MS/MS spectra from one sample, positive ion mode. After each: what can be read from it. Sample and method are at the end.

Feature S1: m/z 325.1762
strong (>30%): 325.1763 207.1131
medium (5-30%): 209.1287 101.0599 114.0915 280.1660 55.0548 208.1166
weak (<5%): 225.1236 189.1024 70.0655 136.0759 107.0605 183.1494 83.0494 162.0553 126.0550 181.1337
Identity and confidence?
Tentative composition C16H25N2O5+. This spectrum alone may not be enough to confirm it. Confidence 0.67. RT = 117 s.
Annotated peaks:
55.0548 = C4H7+
70.0655 = C4H8N+
83.0494 = C5H7O+
101.0599 = C5H9O2+
107.0605 = C6H7N2+
114.0915 = C6H12NO+
126.0550 = C6H8NO2+
136.0759 = C8H10NO+
162.0553 = C9H8NO2+
181.1337 = C10H17N2O+
183.1494 = C10H19N2O+
189.1024 = C11H13N2O+
207.1131 = C11H15N2O2+
209.1287 = C11H17N2O2+
225.1236 = C11H17N2O3+
325.1763 = precursor

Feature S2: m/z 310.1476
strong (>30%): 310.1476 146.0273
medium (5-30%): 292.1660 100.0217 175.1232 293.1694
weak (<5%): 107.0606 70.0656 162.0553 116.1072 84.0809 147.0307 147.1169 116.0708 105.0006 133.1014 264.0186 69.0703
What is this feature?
By mass alone: 147.1169 C11H15+, 116.1072 C6H14NO+, 107.0606 C6H7N2+, 84.0809 C5H10N+, 70.0656 C4H8N+. RT = 117 s

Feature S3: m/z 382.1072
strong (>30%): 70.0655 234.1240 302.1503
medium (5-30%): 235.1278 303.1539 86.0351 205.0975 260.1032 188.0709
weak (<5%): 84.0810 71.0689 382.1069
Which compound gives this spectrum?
C16H20N3O6S+; most likely C16H19N3O6S as [M+H]+. No structure assigned. Class: Carboxylic acids and derivatives. Confidence 0.72. RT = 117 s.
Candidates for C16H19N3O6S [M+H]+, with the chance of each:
13% O=C(O)C(Cc1cn(S(=O)(=O)O)c2ccccc12)NC(=O)C1CCCN1 (in silico)
87% not listed
Annotated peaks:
70.0655 = C4H8N+
188.0709 = C11H10NO2+
205.0975 = C11H13N2O2+
234.1240 = C12H16N3O2+
260.1032 = C13H14N3O3+
302.1503 = C16H20N3O3+ loss of SO3
382.1069 = precursor

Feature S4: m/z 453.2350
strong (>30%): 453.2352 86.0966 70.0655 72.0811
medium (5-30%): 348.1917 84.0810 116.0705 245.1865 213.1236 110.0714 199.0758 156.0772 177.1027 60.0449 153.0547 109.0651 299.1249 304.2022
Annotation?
Tentative composition C21H33N4O7+. Confidence 0.77. RT = 118 s.
Annotated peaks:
60.0449 = C2H6NO+
70.0655 = C4H8N+
72.0811 = C4H10N+
84.0810 = C5H10N+
86.0966 = C5H12N+
109.0651 = C7H9O+
110.0714 = C5H8N3+
116.0705 = C5H10NO2+
153.0547 = C8H9O3+
156.0772 = C6H10N3O2+
177.1027 = C10H13N2O+
199.0758 = C13H11O2+
213.1236 = C10H17N2O3+
245.1865 = C12H25N2O3+
299.1249 = C13H19N2O6+
304.2022 = C17H26N3O2+
348.1917 = C18H26N3O4+
453.2352 = precursor

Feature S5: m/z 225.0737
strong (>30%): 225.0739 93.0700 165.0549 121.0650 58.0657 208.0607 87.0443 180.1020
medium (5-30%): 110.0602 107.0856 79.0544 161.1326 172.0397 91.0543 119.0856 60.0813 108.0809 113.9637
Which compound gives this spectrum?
C9H14NaO5+; most likely C9H14O5 as [M+Na]+. No structure assigned. This ion alone may not settle the call. Confidence 0.81. RT = 118 s.
Annotated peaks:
79.0544 = C6H7+
87.0443 = C4H7O2+
91.0543 = C7H7+
93.0700 = C7H9+
107.0856 = C8H11+
121.0650 = C8H9O+
165.0549 = C9H9O3+ loss of H5NaO2
225.0739 = precursor

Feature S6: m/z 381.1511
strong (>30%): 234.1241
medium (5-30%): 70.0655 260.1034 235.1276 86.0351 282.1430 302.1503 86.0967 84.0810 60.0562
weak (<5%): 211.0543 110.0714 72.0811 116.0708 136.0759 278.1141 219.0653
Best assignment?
By mass alone: 86.0967 C5H12N+, 84.0810 C5H10N+, 70.0655 C4H8N+. Often a marker: 70.0655 (proline immonium); isomers are possible. RT = 119 s

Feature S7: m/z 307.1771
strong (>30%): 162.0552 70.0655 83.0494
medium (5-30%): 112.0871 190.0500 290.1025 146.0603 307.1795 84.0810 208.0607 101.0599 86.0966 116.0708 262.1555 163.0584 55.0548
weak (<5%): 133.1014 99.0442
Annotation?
C15H23N4O3+; most likely C15H22N4O3 as [M+H]+. No structure assigned. A better scan would help confirm this. Confidence 0.71. RT = 121 s.
Annotated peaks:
55.0548 = C4H7+
70.0655 = C4H8N+
83.0494 = C5H7O+
84.0810 = C5H10N+
86.0966 = C5H12N+
101.0599 = C5H9O2+
112.0871 = C5H10N3+
116.0708 = C5H10NO2+
133.1014 = C10H13+
146.0603 = C9H8NO+
162.0552 = C9H8NO2+
190.0500 = C10H8NO3+
262.1555 = C14H20N3O2+ loss of CH3NO
307.1795 = precursor

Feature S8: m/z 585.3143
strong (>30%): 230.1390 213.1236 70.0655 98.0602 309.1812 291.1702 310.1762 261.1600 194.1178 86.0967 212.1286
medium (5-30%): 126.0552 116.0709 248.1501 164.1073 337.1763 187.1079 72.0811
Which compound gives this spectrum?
C27H45N4O10+; most likely C27H44N4O10 as [M+H]+. No structure assigned. Confidence 0.83. RT = 123 s.
Candidates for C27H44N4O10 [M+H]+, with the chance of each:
11% CC(C)CC(NCC(=O)C(O)C(O)C(O)CO)C(=O)N1CCCC1C(=O)N1CCCC1C(=O)N1CCCC1C(=O)O (in silico)
3% CCC(C)C(NCC(=O)C(O)C(O)C(O)CO)C(=O)N1CCCC1C(=O)N1CCCC1C(=O)N1CCCC1C(=O)O (in silico)
86% not listed
Annotated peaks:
70.0655 = C4H8N+
72.0811 = C4H10N+
86.0967 = C5H12N+
98.0602 = C5H8NO+
116.0709 = C5H10NO2+
126.0552 = C6H8NO2+
164.1073 = C10H14NO+
187.1079 = C8H15N2O3+
194.1178 = C11H16NO2+
212.1286 = C11H18NO3+
213.1236 = C10H17N2O3+
230.1390 = C11H20NO4+
248.1501 = C11H22NO5+
261.1600 = C15H21N2O2+
291.1702 = C16H23N2O3+
309.1812 = C16H25N2O4+
310.1762 = C15H24N3O4+
337.1763 = C17H25N2O5+

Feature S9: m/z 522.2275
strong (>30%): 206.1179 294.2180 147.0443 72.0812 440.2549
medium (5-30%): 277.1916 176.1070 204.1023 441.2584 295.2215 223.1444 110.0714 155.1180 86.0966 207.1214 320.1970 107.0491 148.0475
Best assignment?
By mass alone: 155.1180 C8H15N2O+, 110.0714 C5H8N3+, 107.0491 C7H7O+, 86.0966 C5H12N+, 72.0812 C4H10N+. Formula candidates: C25H36N3O7S+, score 0.44. RT = 123 s

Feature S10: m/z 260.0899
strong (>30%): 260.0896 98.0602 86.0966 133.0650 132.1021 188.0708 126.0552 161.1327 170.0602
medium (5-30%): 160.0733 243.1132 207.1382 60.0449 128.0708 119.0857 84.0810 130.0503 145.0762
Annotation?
Tentative composition C12H15NNaO4+. This ion alone may not settle the call. Confidence 0.63. RT = 123 s.
Annotated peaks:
60.0449 = C2H6NO+
84.0810 = C5H10N+
86.0966 = C5H12N+
98.0602 = C5H8NO+
119.0857 = C9H11+
126.0552 = C6H8NO2+
128.0708 = C6H10NO2+
130.0503 = C5H8NO3+
133.0650 = C9H9O+
160.0733 = C8H11NNaO+
170.0602 = C11H8NO+ loss of CH7NaO3
188.0708 = C11H10NO2+ loss of CH5NaO2
260.0896 = precursor

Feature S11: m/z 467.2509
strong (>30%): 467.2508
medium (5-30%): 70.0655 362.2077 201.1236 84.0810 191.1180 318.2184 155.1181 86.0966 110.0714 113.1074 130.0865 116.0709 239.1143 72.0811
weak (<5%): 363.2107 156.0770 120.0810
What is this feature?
C22H35N4O7+; most likely C22H34N4O7 as [M+H]+. No structure assigned. Class: Carboxylic acids and derivatives. A better scan would help confirm this. Confidence 0.80. RT = 124 s.
Candidates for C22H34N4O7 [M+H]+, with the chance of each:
11% CC(=O)NC(CCCCN=c1ccn(CCCCC(NC(C)=O)C(=O)O)c(C)c1O)C(=O)O
89% not listed
Annotated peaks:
70.0655 = C4H8N+
72.0811 = C4H10N+
84.0810 = C5H10N+
86.0966 = C5H12N+
110.0714 = C5H8N3+
113.1074 = C6H13N2+
116.0709 = C5H10NO2+
120.0810 = C8H10N+
130.0865 = C6H12NO2+
155.1181 = C8H15N2O+
156.0770 = C6H10N3O2+
191.1180 = C11H15N2O+
201.1236 = C9H17N2O3+
239.1143 = C10H15N4O3+
318.2184 = C18H28N3O2+
362.2077 = C19H28N3O4+
467.2508 = precursor

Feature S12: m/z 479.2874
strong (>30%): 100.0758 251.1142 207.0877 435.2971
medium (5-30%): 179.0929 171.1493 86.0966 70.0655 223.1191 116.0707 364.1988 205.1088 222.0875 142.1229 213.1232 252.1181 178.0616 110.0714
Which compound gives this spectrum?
Mass differences fit CO2 to 435.2971. By mass alone: 171.1493 C9H19N2O+, 142.1229 C8H16NO+, 116.0707 C5H10NO2+, 110.0714 C5H8N3+, 100.0758 C5H10NO+, 86.0966 C5H12N+, 70.0655 C4H8N+. Often a marker: 86.0966 (leucine or isoleucine immonium), 70.0655 (proline immonium); isomers are possible. Formula candidates: C24H39N4O6+, score 0.16. RT = 124 s

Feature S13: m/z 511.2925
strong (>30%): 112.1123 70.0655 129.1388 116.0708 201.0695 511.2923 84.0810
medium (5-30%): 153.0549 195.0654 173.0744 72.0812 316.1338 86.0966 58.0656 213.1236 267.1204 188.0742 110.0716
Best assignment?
Tentative composition C28H39N4O5+. This ion alone may not settle the call. Confidence 0.62. RT = 125 s.
Annotated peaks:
58.0656 = C3H8N+
70.0655 = C4H8N+
72.0812 = C4H10N+
84.0810 = C5H10N+
86.0966 = C5H12N+
110.0716 = C5H8N3+
112.1123 = C7H14N+
116.0708 = C5H10NO2+
129.1388 = C7H17N2+
153.0549 = C8H9O3+
195.0654 = C10H11O4+
201.0695 = C16H9+
213.1236 = C10H17N2O3+
511.2923 = precursor

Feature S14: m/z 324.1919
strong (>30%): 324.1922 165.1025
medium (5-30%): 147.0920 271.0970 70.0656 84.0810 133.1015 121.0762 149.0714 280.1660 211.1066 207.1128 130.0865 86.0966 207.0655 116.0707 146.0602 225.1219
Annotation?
Tentative composition C16H26N3O4+. A better scan would help confirm this. Confidence 0.69. RT = 126 s.
Annotated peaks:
70.0656 = C4H8N+
84.0810 = C5H10N+
86.0966 = C5H12N+
116.0707 = C5H10NO2+
121.0762 = C7H9N2+
130.0865 = C6H12NO2+
133.1015 = C10H13+
146.0602 = C9H8NO+
147.0920 = C9H11N2+
149.0714 = C8H9N2O+
165.1025 = C9H13N2O+
207.0655 = C11H11O4+
207.1128 = C11H15N2O2+
280.1660 = C14H22N3O3+ loss of C2H4O
324.1922 = precursor

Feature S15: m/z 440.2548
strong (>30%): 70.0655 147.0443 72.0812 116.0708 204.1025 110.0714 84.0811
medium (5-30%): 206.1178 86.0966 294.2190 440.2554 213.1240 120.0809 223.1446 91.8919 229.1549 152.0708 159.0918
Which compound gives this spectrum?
Tentative composition C25H34N3O4+. Confidence 0.59. RT = 126 s.
Candidates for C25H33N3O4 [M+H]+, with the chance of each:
9% O=C(C=Cc1ccc(O)cc1)NCCCCNCCCNC(=O)CCc1ccc(O)cc1 (in silico)
3% NCCCCN(CCCNC(=O)CCc1ccc(O)cc1)C(=O)C=Cc1ccc(O)cc1 (in silico)
88% not listed
Annotated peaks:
70.0655 = C4H8N+
72.0812 = C4H10N+
84.0811 = C5H10N+
86.0966 = C5H12N+
110.0714 = C5H8N3+
116.0708 = C5H10NO2+
120.0809 = C8H10N+
147.0443 = C9H7O2+
152.0708 = C8H10NO2+
159.0918 = C10H11N2+
204.1025 = C12H14NO2+
206.1178 = C12H16NO2+
213.1240 = C10H17N2O3+
223.1446 = C12H19N2O2+
229.1549 = C11H21N2O3+
440.2554 = precursor

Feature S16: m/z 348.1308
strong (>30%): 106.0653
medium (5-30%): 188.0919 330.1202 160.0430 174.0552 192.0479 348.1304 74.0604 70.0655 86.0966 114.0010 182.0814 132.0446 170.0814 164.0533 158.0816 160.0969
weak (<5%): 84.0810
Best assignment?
Mass differences fit H2O to 330.1202. By mass alone: 170.0814 C8H12NO3+, 160.0969 C7H14NO3+, 158.0816 C7H12NO3+, 106.0653 C7H8N+, 86.0966 C5H12N+, 74.0604 C3H8NO+, 70.0655 C4H8N+. RT = 127 s

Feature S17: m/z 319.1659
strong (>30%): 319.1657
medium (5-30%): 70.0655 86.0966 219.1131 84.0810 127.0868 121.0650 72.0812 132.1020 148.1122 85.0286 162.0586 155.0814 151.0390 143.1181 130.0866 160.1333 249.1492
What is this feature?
Tentative composition C17H23N2O4+. This ion alone may not settle the call. Confidence 0.58. RT = 128 s.
Annotated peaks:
70.0655 = C4H8N+
72.0812 = C4H10N+
84.0810 = C5H10N+
85.0286 = C4H5O2+
86.0966 = C5H12N+
121.0650 = C8H9O+
127.0868 = C6H11N2O+
130.0866 = C6H12NO2+
132.1020 = C6H14NO2+
143.1181 = C7H15N2O+
148.1122 = C10H14N+
151.0390 = C8H7O3+
155.0814 = C7H11N2O2+
160.1333 = C8H18NO2+
219.1131 = C12H15N2O2+
249.1492 = C15H21O3+ loss of C2H2N2O
319.1657 = precursor

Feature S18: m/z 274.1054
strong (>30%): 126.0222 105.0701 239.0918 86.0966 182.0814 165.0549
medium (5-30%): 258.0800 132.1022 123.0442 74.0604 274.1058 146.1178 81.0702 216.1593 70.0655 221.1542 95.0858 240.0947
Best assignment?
C13H17NNaO4+; most likely C13H17NO4 as [M+Na]+. No structure assigned. Class: Carboxylic acids and derivatives. This ion alone may not settle the call. Confidence 0.91. RT = 128 s.
Annotated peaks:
70.0655 = C4H8N+
74.0604 = C3H8NO+
81.0702 = C6H9+
86.0966 = C5H12N+
95.0858 = C7H11+
105.0701 = C8H9+
123.0442 = C7H7O2+
132.1022 = C6H14NO2+
165.0549 = C9H9O3+
182.0814 = C9H12NO3+ loss of C4H5NaO
274.1058 = precursor

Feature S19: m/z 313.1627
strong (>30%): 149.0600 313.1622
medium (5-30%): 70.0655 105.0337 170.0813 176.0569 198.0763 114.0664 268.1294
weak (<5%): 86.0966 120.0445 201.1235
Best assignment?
Formula candidates: C12H21N6O4+, score 0.70. If right, neutral C12H20N6O4, [M+H]+. Assuming C12H21N6O4+: fragments: 198.0763 C9H12NO4+, 170.0813 C8H12NO3+, 114.0664 C4H8N3O+, 105.0337 C7H5O+, 70.0655 C4H8N+. RT = 129 s

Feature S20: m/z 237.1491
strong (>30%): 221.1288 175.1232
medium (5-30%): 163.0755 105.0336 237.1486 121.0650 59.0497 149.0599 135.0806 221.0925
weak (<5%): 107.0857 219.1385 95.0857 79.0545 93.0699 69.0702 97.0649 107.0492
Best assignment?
C14H21O3+; most likely C14H20O3 as [M+H]+. No structure assigned. Some main peaks are unassigned, so the spectrum may be mixed. RT = 129 s

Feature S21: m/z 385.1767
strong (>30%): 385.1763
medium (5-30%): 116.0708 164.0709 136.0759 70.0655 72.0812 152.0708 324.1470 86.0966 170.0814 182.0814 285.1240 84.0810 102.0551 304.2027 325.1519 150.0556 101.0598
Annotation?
By mass alone: 170.0814 C8H12NO3+, 152.0708 C8H10NO2+, 136.0759 C8H10NO+, 116.0708 C5H10NO2+, 102.0551 C4H8NO2+, 101.0598 C5H9O2+, 86.0966 C5H12N+, 84.0810 C5H10N+, 72.0812 C4H10N+, 70.0655 C4H8N+. Often a marker: 136.0759 (tyrosine immonium), 86.0966 (leucine or isoleucine immonium), 84.0810 (lysine or pipecolate immonium); isomers are possible. Formula candidates: C21H25N2O5+, score 0.43. RT = 129 s

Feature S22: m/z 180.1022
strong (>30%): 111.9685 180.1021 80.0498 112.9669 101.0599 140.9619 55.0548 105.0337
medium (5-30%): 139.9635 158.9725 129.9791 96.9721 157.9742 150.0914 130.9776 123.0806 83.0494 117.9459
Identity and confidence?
Tentative composition C10H14NO2+. Some main peaks are unassigned, so the spectrum may be mixed. RT = 133 s

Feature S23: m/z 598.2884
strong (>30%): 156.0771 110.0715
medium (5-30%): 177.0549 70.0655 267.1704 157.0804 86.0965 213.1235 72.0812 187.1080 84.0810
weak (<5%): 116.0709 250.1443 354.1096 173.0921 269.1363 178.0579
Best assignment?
By mass alone: 156.0771 C6H10N3O2+, 110.0715 C5H8N3+, 86.0965 C5H12N+, 84.0810 C5H10N+, 72.0812 C4H10N+, 70.0655 C4H8N+. Often a marker: 110.0715 (histidine immonium), 70.0655 (proline immonium); isomers are possible. RT = 134 s

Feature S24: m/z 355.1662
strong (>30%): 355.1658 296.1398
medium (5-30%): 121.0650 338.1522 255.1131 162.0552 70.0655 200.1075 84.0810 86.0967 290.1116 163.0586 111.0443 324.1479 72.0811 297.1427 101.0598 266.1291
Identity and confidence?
By mass alone: 121.0650 C8H9O+, 111.0443 C6H7O2+, 101.0598 C5H9O2+, 86.0967 C5H12N+, 84.0810 C5H10N+, 72.0811 C4H10N+, 70.0655 C4H8N+. Often a marker: 86.0967 (leucine or isoleucine immonium), 84.0810 (lysine or pipecolate immonium), 70.0655 (proline immonium); isomers are possible. RT = 135 s

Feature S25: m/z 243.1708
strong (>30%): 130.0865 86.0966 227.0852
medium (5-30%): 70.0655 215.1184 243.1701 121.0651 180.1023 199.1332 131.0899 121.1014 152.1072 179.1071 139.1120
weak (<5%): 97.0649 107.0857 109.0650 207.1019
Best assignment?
C12H23N2O3+; most likely C12H22N2O3 as [M+H]+. No structure assigned. Class: Carboxylic acids and derivatives. A better scan would help confirm this. Confidence 0.91. RT = 136 s.
Annotated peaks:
70.0655 = C4H8N+
86.0966 = C5H12N+
97.0649 = C6H9O+
107.0857 = C8H11+
109.0650 = C7H9O+
121.0651 = C8H9O+
130.0865 = C6H12NO2+
139.1120 = C9H15O+
152.1072 = C9H14NO+ loss of C3H9NO2
179.1071 = C11H15O2+ loss of CH8N2O
180.1023 = C10H14NO2+ loss of C2H9NO
199.1332 = C11H19O3+ loss of CH4N2
243.1701 = precursor

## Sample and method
Source: Mus musculus
MS platform: Q Exactive
Study design: Pregnant mouse dams were given ampicillin or PBS either before delivery (antepartum) or after birth (postpartum). Fecal and serum samples from dams and infants were profiled by untargeted LC-MS/MS over time to see how maternal antibiotics change the metabolome.
Material: feces
Method: C18 positive mode DDA Q Exactive
Title: Maternal Infant Mouse Antibiotics
Accession: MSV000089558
